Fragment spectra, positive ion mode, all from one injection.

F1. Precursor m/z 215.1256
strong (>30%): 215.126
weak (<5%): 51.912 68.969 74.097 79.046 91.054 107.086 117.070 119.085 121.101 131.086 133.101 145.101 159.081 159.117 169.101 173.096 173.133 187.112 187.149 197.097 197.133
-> By mass alone: 74.097 C4H12N+. tR 1156 s.

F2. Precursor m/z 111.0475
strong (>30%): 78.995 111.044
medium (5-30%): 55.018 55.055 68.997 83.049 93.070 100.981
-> Unassigned. tR 1154 s.

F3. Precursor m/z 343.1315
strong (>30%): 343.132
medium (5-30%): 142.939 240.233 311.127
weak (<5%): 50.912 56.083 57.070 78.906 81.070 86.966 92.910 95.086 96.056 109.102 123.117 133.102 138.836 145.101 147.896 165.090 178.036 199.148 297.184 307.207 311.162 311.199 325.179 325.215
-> By mass alone: 145.101 C11H13+, 133.102 C10H13+, 123.117 C9H15+, 109.102 C8H13+, 95.086 C7H11+, 81.070 C6H9+, 57.070 C4H9+. tR 1153 s.

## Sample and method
Acquired on: Q Exactive HF
Study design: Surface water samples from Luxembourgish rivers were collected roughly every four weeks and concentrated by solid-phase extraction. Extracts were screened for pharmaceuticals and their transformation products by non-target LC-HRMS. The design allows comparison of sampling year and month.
Method: LC-HRMS Q Exactive HF, positive mode
Material: river surface water
Extract: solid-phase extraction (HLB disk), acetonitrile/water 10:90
Setting: river, Luxembourg monitoring
Study: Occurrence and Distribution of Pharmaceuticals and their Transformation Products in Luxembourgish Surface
